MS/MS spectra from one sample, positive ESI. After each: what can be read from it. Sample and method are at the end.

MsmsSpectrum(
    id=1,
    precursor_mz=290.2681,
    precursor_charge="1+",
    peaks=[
    (290.2673,999,"C16H36NO3+ precursor"),
    (242.2465,643,"C15H32NO+ (CH4O2 lost)"),
    (122.0815,278,"C4H12NO3+"),
    (228.2307,211,"C14H30NO+ (C2H6O2 lost)"),
    (88.0757,172,"C4H10NO+"),
    (172.9539,119),
    (58.0663,118),
    (56.0485,110,"C3H6N+"),
    (43.0178,92,"C2H3O+"),
    (57.0704,91,"C4H9+"),
    (97.0646,88,"C6H9O+"),
    (111.0426,72),
    (207.1209,72),
    (243.2515,71),
    (250.1099,64),
    (121.0266,62),
    (113.0587,61,"C6H9O2+"),
    (83.0476,59),
    (69.0694,56,"C5H9+"),
    (175.1096,55),
    (101.0588,53,"C5H9O2+"),
    (118.0851,53,"C5H12NO2+")
]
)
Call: Tentative composition C16H36NO3+. Estimated probability 0.86.
Candidates for C16H32O3 [M+NH4]+, with the chance of each: 0.07 16-hydroxypalmitic acid, O=C(O)CCCCCCCCCCCCCCCO; 0.04 hydroxyhexadecanoate, CCCCCCCCCCCCCCC(O)C(=O)O; 0.89 none of these

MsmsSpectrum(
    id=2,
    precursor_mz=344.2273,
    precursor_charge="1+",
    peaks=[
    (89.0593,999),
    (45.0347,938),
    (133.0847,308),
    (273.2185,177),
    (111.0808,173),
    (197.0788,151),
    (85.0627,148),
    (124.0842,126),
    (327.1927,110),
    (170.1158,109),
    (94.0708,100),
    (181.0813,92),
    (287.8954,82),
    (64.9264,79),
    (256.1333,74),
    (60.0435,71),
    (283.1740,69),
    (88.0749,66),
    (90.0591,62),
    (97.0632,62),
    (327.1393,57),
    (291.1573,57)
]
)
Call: Tentatively heptaethylene glycol, OCCOCCOCCOCCOCCOCCOCCO (C14H30O8, [M+NH4]+).

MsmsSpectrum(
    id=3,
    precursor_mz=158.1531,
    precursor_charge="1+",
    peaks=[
    (46.0300,999),
    (57.0697,746,"C4H9+"),
    (41.0391,653,"C3H5+"),
    (102.0912,353,"C5H12NO+ (C4H8 lost)"),
    (131.0399,129),
    (116.1142,86),
    (158.1526,74,"C9H20NO+ precursor"),
    (41.0623,37),
    (97.9346,28),
    (46.0545,27)
]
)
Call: Likely formula C9H19NO ([M+H]+, ion C9H20NO+). Likely class: Carboxylic acids and derivatives. Estimated probability 0.99.

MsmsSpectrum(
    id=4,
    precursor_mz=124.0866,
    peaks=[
    (124.0868,999,"C6H10N3+ precursor"),
    (83.0606,901,"C4H7N2+ (C2H3N lost)"),
    (42.0342,848,"C2H4N+ (C4H6N2 lost)"),
    (43.0189,151),
    (66.0325,105),
    (68.0584,87),
    (82.0744,72),
    (53.0394,67,"C4H5+ (C2H5N3 lost)"),
    (108.0438,62),
    (104.0589,60),
    (106.0645,51),
    (81.0592,50),
    (67.0517,30)
]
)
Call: Ion formula C6H10N3+; adduct and structure open. This scan alone may not settle the call. Estimated probability 0.98.

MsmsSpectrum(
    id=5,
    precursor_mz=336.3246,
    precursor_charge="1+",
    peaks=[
    (69.0698,999,"C5H9+"),
    (95.0855,812,"C7H11+"),
    (97.1012,629,"C7H13+"),
    (81.0691,549,"C6H9+"),
    (83.0852,502,"C6H11+"),
    (57.0704,487,"C4H9+"),
    (43.0545,450,"C3H7+"),
    (98.1041,388),
    (135.1178,387),
    (175.1475,386,"C13H19+"),
    (97.0642,378,"C6H9O+"),
    (109.1013,372,"C8H13+"),
    (85.1009,325,"C6H13+"),
    (115.0754,307),
    (151.1096,304),
    (107.0838,292),
    (79.0562,289),
    (86.0600,285,"C4H8NO+"),
    (137.1339,283),
    (119.0841,277),
    (195.1685,263),
    (319.2963,257)
]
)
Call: Tentative composition C22H42NO+. Estimated probability 0.84.

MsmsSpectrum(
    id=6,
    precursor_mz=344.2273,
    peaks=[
    (133.0863,999,"C6H13O3+"),
    (89.0595,746,"C4H9O2+"),
    (45.0343,581,"C2H5O+"),
    (239.1473,292,"C10H23O6+"),
    (123.0810,163,"C8H11O+"),
    (177.1120,152,"C8H17O4+"),
    (169.1201,136),
    (255.2060,125),
    (55.0533,123,"C4H7+"),
    (221.1168,113),
    (227.2100,107),
    (107.0854,104,"C8H11+"),
    (223.2004,102),
    (328.0675,97),
    (203.1060,80),
    (238.1760,63),
    (220.1379,61),
    (287.8695,55),
    (194.1170,50),
    (45.0671,48),
    (254.2767,46),
    (327.2486,38)
]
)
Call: Tentatively heptaethylene glycol, OCCOCCOCCOCCOCCOCCOCCO (C14H30O8, [M+NH4]+). Estimated probability 0.58.
Candidates for C14H30O8 [M+NH4]+, with the chance of each: 0.58 heptaethylene glycol, OCCOCCOCCOCCOCCOCCOCCO; 0.42 none of these

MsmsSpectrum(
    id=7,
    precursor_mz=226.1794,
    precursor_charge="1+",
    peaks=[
    (43.0547,999,"C3H7+"),
    (125.0937,678),
    (95.0850,519,"C7H11+"),
    (55.0546,423,"C4H7+"),
    (81.0708,419,"C6H9+"),
    (131.0850,371,"C10H11+ (C3H13NO2 lost)"),
    (83.0833,345),
    (97.1005,344,"C7H13+"),
    (107.0834,309),
    (72.0821,280),
    (111.0802,260,"C7H11O+"),
    (69.0711,256),
    (57.0696,216,"C4H9+"),
    (198.1803,213),
    (41.0381,193,"C3H5+"),
    (71.0867,192),
    (97.0626,182),
    (70.0641,179,"C4H8N+"),
    (181.0766,166),
    (173.1365,162),
    (121.1030,145),
    (79.0529,139)
]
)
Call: Tentative composition C13H24NO2+. Estimated probability 0.86.

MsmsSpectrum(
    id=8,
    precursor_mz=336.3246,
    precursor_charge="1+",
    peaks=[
    (81.0699,999,"C6H9+"),
    (83.0852,645,"C6H11+"),
    (69.0709,449),
    (100.0740,399),
    (45.0326,313,"C2H5O+"),
    (109.1002,291,"C8H13+"),
    (95.0850,277,"C7H11+"),
    (79.0536,249,"C6H7+"),
    (135.1151,230),
    (101.0601,221),
    (85.1008,213,"C6H13+"),
    (123.1170,208,"C9H15+"),
    (97.1024,208),
    (96.0880,192),
    (41.0390,169,"C3H5+"),
    (57.0691,161,"C4H9+"),
    (85.0650,154,"C5H9O+"),
    (319.2968,139,"C22H39O+ (NH3 lost)"),
    (111.1160,132,"C8H15+"),
    (165.1275,132,"C11H17O+"),
    (182.1543,129,"C11H20NO+"),
    (93.0704,125,"C7H9+")
]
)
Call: Tentatively the lipid FA 22:2 amide (C22H41NO, [M+H]+). Estimated probability 0.58.

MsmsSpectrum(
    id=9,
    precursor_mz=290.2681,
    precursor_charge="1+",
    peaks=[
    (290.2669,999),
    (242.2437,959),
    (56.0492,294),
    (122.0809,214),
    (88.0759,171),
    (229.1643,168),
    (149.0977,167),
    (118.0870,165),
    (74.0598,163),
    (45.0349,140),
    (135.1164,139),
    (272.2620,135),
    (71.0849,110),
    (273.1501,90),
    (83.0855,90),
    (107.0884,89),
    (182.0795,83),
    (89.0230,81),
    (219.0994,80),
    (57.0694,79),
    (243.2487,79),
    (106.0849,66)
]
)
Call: Tentative composition C16H36NO3+.

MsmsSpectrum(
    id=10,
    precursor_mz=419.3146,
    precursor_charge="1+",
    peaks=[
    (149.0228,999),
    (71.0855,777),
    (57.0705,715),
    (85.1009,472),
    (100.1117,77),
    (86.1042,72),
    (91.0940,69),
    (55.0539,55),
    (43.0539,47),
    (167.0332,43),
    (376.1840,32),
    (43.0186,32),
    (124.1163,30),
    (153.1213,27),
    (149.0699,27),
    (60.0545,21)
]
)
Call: Tentative formulas, best first: C26H43O4+ 0.81. Assuming C26H43O4+: peaks explained: 167.0332 C8H7O4+, 149.0228 C8H5O3+, 85.1009 C6H13+, 71.0855 C5H11+, 57.0705 C4H9+, 55.0539 C4H7+, 43.0539 C3H7+. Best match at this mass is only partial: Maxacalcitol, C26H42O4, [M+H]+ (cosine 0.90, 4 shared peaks).

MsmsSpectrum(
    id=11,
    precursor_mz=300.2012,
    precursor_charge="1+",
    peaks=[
    (45.0338,999,"C2H5O+"),
    (89.0598,931,"C4H9O2+"),
    (210.1854,765),
    (133.0870,459),
    (195.1190,311),
    (43.0171,298,"C2H3O+"),
    (59.0484,224,"C3H7O+"),
    (46.0670,192),
    (72.0457,179),
    (177.1119,151),
    (159.0804,116,"C11H11O+"),
    (62.0611,115),
    (115.0570,114),
    (224.2330,108),
    (151.0936,93),
    (283.1450,62),
    (220.1682,29),
    (111.0809,27),
    (210.2434,23),
    (193.9170,23),
    (195.1756,22)
]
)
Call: Likely Hexaethylene glycol, OCCOCCOCCOCCOCCOCCO (C12H26O7, [M+NH4]+). This scan alone may not settle the call. Estimated probability 0.85.
Candidates for C12H26O7 [M+NH4]+, with the chance of each: 0.85 Hexaethylene glycol, OCCOCCOCCOCCOCCOCCO; 0.15 none of these

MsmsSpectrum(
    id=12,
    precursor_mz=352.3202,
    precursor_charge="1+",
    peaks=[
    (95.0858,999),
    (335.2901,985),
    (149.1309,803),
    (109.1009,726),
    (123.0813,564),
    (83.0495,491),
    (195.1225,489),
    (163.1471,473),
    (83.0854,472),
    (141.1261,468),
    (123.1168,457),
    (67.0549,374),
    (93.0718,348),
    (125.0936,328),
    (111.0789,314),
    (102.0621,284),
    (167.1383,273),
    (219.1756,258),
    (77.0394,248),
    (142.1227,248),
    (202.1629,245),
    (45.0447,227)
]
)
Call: Ion formula C22H42NO2+; adduct and structure open.

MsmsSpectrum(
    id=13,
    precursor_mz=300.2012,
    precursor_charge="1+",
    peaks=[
    (45.0339,999,"C2H5O+"),
    (89.0603,931,"C4H9O2+"),
    (133.0842,403),
    (67.0543,209,"C5H7+"),
    (238.1803,171),
    (178.1140,140),
    (56.0499,132),
    (151.0930,126),
    (107.0502,116),
    (143.1033,114),
    (107.0662,113),
    (43.0191,105),
    (43.0542,102,"C3H7+"),
    (210.1828,89),
    (71.0850,71,"C5H11+"),
    (115.0546,55,"C9H7+"),
    (117.0640,53),
    (112.0727,47),
    (82.0392,41),
    (227.2112,40),
    (283.2808,36),
    (284.1629,35)
]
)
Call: Likely Hexaethylene glycol, OCCOCCOCCOCCOCCOCCO (C12H26O7, [M+NH4]+). Estimated probability 0.84.
Candidates for C12H26O7 [M+NH4]+, with the chance of each: 0.84 Hexaethylene glycol, OCCOCCOCCOCCOCCOCCO; 0.16 none of these

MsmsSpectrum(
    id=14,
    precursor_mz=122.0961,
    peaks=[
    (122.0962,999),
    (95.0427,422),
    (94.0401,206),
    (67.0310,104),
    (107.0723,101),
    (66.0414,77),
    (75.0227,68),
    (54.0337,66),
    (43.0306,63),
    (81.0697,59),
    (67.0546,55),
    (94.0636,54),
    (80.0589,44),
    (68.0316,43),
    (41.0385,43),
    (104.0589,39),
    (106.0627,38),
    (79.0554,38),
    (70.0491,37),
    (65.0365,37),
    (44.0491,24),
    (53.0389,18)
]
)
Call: Likely formula C8H11N ([M+H]+, ion C8H12N+).

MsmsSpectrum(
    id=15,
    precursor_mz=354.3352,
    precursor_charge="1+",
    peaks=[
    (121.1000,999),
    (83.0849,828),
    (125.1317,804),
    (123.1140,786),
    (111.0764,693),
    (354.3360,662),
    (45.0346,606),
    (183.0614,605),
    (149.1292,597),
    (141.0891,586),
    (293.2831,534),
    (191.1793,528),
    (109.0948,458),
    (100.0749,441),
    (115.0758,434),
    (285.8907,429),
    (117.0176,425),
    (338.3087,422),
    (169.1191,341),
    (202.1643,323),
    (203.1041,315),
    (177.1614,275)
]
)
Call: Tentative composition C22H44NO2+.

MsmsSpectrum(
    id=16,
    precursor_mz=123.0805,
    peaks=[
    (123.0805,999,"C8H11O+ precursor"),
    (43.0184,385,"C2H3O+ (C6H8 lost)"),
    (68.0494,179),
    (65.0387,175,"C5H5+ (C3H6O lost)"),
    (107.0490,115,"C7H7O+ (CH4 lost)"),
    (81.0705,99,"C6H9+ (C2H2O lost)"),
    (53.0379,98,"C4H5+ (C4H6O lost)"),
    (77.0373,89,"C6H5+ (C2H6O lost)"),
    (79.0515,87),
    (55.0548,76,"C4H7+ (C4H4O lost)"),
    (91.0526,47),
    (79.0231,46),
    (96.0405,44),
    (78.0326,40),
    (55.0168,29,"C3H3O+ (C5H8 lost)"),
    (79.1079,28),
    (70.0272,28),
    (93.0543,24),
    (67.0411,21),
    (95.0832,19),
    (68.0719,14),
    (95.0601,14)
]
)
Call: Likely formula C8H10O ([M+H]+, ion C8H11O+). Estimated probability 0.86.
Candidates for C8H10O [M+H]+, with the chance of each: 0.13 2-Methylanisole, COc1ccccc1C; 0.05 oct-7-en-5-yn-2-one, C=CC#CCCC(C)=O; 0.04 4-Ethylphenol, CCc1ccc(O)cc1; 0.78 none of these

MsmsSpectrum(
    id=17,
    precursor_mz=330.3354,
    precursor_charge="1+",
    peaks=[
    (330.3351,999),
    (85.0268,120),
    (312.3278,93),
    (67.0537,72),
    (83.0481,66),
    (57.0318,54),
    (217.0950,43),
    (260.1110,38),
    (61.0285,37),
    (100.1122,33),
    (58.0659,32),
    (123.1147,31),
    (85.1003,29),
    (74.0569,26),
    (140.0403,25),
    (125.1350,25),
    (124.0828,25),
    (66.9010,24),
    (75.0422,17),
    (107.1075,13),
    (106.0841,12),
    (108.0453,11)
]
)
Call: Tentative composition C20H44NO2+.

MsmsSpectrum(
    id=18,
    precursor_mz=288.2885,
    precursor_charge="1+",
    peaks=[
    (288.2885,999,"C17H38NO2+ precursor"),
    (106.0849,414),
    (88.0752,355,"C4H10NO+"),
    (70.0652,284,"C4H8N+"),
    (128.0697,121),
    (187.1535,112),
    (57.0566,105),
    (57.0693,102,"C4H9+"),
    (44.0491,94,"C2H6N+"),
    (149.0977,84),
    (71.0122,84),
    (56.0566,78),
    (83.0826,65),
    (71.0851,57,"C5H11+"),
    (243.0316,32),
    (69.0685,27),
    (45.0454,23),
    (275.9702,23),
    (88.1003,22),
    (219.0977,21),
    (125.0174,21),
    (271.2007,19)
]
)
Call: Likely formula C17H37NO2 ([M+H]+, ion C17H38NO2+). Estimated probability 0.84.
Candidates for C17H34O2 [M+NH4]+, with the chance of each: 0.16 Methyl hexadecanoate, CCCCCCCCCCCCCCCC(=O)OC; 0.07 FA 17:0, CCCCCCCCCCCCCCCCC(=O)O; 0.77 none of these

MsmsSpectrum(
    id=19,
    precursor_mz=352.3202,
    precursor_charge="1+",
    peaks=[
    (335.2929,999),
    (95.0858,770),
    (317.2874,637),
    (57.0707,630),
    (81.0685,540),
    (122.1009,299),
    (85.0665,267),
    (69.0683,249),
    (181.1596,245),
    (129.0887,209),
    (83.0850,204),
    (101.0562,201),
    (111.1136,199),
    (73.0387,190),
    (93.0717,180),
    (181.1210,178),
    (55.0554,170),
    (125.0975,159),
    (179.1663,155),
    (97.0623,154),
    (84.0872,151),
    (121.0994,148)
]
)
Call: Ion formula C22H42NO2+; adduct and structure open.

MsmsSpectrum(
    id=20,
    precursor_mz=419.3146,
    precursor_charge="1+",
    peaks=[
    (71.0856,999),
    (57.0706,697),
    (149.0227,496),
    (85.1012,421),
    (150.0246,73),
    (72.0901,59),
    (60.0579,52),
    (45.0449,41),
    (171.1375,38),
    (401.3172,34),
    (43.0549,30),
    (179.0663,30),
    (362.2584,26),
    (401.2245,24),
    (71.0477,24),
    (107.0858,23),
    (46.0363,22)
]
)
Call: Tentative formulas, best first: C26H43O4+ 0.79. Assuming C26H43O4+: main product ions: 149.0227 C8H5O3+, 85.1012 C6H13+, 71.0856 C5H11+, 57.0706 C4H9+. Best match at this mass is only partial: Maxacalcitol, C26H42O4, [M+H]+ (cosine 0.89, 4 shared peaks).

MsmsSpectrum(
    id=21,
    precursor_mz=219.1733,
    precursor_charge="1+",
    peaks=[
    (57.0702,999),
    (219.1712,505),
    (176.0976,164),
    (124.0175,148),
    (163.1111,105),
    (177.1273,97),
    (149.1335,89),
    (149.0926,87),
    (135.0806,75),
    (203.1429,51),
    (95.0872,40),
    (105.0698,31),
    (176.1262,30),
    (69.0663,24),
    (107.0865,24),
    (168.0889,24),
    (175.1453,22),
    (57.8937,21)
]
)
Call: Neutral losses: C4H8 to 163.1111. Tentative formulas, best first: C15H23O+ 0.57. Assuming C15H23O+: main product ions: 203.1429 C14H19O+, 177.1273 C12H17O+, 163.1111 C11H15O+, 135.0806 C9H11O+, 57.0702 C4H9+. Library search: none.

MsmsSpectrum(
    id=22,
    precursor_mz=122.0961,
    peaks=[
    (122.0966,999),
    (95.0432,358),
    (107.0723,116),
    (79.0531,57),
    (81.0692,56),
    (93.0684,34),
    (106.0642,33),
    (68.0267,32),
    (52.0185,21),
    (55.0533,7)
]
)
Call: Likely formula C8H11N ([M+H]+, ion C8H12N+).

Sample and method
Organism or sample type: Homo sapiens
MS platform: 6545 Q-TOF LC/MS
Dataset: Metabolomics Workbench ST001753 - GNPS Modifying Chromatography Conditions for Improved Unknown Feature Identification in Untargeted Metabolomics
